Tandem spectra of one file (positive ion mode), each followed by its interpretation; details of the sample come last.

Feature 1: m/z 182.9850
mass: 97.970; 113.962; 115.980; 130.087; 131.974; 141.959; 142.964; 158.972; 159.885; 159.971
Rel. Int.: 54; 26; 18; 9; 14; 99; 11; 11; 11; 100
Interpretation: Reads as inorganic or metal-containing ion. RT = 0.9 min

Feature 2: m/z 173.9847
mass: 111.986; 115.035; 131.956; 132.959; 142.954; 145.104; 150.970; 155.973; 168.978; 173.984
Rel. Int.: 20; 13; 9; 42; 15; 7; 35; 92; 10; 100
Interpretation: Reads as inorganic or metal-containing ion. RT = 0.9 min

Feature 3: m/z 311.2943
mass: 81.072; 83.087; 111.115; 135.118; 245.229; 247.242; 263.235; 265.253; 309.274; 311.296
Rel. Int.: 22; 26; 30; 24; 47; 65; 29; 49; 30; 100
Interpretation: C20H39O2+; most likely C20H38O2 as [M+H]+. No structure assigned. RT = 0.9 min

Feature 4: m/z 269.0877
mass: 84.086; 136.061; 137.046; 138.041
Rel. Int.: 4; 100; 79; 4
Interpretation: [M+H]+ of C10H12N4O5, probably Inosine, O=c1nc[nH]c2c1ncn2C1OC(CO)C(O)C1O. RT = 0.9 min.
Chance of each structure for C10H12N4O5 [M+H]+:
0.87 Inosine, O=c1nc[nH]c2c1ncn2C1OC(CO)C(O)C1O
0.13 none of these
Fragment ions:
136.061 C4H10NO4+
137.046 C5H5N4O+ (piece *n1cnc2c(=O)nc[nH]c21)

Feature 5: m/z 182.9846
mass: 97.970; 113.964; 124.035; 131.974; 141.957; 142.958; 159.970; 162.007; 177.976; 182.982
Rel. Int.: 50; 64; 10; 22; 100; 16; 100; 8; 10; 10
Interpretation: Reads as inorganic or metal-containing ion. RT = 0.9 min

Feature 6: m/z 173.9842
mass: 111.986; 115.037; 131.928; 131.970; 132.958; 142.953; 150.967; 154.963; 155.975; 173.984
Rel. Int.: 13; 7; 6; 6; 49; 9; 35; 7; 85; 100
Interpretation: Reads as inorganic or metal-containing ion. RT = 1.0 min

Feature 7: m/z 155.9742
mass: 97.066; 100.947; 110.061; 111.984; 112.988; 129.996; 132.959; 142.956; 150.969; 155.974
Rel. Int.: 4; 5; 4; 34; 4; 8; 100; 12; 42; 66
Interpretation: Reads as inorganic or metal-containing ion. RT = 1.0 min

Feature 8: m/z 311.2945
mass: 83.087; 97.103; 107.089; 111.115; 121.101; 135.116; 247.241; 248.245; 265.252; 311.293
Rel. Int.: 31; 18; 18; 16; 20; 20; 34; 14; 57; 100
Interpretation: Likely the lipid FA 18:1 ethyl ester (C20H38O2, [M+H]+). RT = 1.0 min

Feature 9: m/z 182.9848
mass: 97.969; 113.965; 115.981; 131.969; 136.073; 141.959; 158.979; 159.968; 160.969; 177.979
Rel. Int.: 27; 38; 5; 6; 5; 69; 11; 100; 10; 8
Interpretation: Reads as inorganic or metal-containing ion. RT = 1.0 min

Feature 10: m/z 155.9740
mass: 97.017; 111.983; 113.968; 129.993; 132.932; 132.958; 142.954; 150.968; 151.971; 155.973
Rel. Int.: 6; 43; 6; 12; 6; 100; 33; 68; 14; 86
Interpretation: Reads as inorganic or metal-containing ion. RT = 1.0 min

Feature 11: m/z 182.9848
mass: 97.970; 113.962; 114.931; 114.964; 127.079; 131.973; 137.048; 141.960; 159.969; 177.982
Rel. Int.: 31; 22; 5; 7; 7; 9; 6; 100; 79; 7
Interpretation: Reads as inorganic or metal-containing ion. RT = 1.0 min

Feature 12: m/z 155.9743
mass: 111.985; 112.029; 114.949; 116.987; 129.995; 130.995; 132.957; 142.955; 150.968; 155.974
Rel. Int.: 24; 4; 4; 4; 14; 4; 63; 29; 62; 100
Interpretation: Reads as inorganic or metal-containing ion. RT = 1.0 min

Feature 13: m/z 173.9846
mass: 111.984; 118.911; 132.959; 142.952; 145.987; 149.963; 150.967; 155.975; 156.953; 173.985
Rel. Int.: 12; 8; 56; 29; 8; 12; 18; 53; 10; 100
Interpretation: Reads as inorganic or metal-containing ion. RT = 1.0 min

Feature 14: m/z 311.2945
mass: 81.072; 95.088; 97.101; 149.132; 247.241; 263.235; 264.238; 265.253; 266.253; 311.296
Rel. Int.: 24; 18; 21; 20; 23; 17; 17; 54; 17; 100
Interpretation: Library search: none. Formula: undetermined. Losses from the precursor: C2H6O to 265.253. Small ions: 97.101 C7H13+. RT = 1.0 min

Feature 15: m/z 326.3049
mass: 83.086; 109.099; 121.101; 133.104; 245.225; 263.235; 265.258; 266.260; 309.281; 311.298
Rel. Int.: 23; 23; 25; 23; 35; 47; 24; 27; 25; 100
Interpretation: Ion formula C20H40NO2+; adduct and structure open. Some main peaks are unassigned, so the spectrum may be mixed. RT = 1.0 min

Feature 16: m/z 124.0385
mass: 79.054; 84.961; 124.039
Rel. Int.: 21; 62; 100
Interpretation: Best ion formula, uncertain: C6H6NO2+. A better scan would help confirm this. RT = 1.0 min

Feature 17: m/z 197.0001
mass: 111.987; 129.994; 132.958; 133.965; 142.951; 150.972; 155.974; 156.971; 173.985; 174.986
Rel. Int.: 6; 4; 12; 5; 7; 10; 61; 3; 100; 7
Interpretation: Reads as inorganic or metal-containing ion. RT = 1.0 min

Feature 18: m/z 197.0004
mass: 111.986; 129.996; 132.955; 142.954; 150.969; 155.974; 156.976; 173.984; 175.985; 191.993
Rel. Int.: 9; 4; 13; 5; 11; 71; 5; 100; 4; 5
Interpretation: Reads as inorganic or metal-containing ion. RT = 1.0 min

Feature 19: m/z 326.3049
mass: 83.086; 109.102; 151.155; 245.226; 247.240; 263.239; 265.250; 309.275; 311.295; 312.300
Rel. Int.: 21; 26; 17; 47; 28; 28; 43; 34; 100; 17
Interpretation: Ion formula C20H40NO2+; adduct and structure open. RT = 1.0 min

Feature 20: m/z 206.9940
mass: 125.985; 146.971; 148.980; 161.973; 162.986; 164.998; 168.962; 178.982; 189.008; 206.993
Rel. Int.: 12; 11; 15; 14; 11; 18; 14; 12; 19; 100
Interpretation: Reads as inorganic or metal-containing ion. RT = 1.1 min

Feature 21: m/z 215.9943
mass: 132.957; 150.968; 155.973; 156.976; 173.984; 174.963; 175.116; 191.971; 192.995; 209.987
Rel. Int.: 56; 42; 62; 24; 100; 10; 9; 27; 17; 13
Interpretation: Reads as inorganic or metal-containing ion. RT = 1.1 min

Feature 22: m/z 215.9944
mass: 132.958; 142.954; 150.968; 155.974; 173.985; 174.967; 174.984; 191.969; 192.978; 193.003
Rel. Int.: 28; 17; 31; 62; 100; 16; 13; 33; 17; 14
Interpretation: Reads as inorganic or metal-containing ion. RT = 1.2 min

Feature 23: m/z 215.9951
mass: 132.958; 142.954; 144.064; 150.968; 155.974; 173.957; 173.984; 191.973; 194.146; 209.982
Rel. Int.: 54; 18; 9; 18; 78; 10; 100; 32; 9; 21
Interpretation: Reads as inorganic or metal-containing ion. RT = 1.2 min

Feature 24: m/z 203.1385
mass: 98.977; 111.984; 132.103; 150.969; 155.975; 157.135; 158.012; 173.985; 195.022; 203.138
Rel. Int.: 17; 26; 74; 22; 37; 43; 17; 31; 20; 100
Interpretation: Ion formula C9H19N2O3+; adduct and structure open. A better scan would help confirm this. Some main peaks are unassigned, so the spectrum may be mixed. RT = 1.2 min

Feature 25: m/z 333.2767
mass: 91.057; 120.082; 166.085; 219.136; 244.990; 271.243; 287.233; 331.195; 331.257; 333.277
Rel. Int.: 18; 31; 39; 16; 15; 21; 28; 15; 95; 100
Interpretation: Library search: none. Formula: undetermined. Small ions: 120.082 C8H10N+. RT = 1.2 min

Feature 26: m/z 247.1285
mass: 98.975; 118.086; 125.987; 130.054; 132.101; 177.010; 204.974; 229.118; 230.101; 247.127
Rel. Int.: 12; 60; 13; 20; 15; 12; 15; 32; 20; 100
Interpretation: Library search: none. Formula: undetermined. Losses from the precursor: NH3 to 230.101, H2O to 229.118, C5H7NO3 to 118.086. Small ions: 118.086 C5H12NO2+. RT = 1.3 min

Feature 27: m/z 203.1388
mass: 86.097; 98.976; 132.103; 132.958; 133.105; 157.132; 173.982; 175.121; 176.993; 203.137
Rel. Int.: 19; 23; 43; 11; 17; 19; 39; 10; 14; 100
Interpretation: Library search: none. Formula: undetermined. RT = 1.3 min

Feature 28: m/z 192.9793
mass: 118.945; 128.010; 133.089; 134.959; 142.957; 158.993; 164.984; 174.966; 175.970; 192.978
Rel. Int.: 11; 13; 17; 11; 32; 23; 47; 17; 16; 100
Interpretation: Reads as inorganic or metal-containing ion. RT = 1.3 min

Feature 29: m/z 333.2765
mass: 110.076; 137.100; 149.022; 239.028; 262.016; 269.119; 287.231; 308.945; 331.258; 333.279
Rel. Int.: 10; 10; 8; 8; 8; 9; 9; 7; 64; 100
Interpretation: Best ion formula, uncertain: C22H37O2+. A better scan would help confirm this. RT = 1.3 min

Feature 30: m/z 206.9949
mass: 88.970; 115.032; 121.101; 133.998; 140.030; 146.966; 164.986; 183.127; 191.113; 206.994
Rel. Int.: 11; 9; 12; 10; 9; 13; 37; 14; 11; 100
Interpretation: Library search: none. Formula: undetermined. RT = 1.3 min

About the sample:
Organism or sample type: Mus musculus
Acquired on: maXis
Preparation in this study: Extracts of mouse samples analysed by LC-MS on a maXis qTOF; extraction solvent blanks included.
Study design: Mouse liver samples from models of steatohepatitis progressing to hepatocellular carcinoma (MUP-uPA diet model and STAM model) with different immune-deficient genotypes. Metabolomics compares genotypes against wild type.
Run details: genotype: wild type; model: MUP-uPA
Project: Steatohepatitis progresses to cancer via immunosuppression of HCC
Tags: HCC, NAFLD, NASH
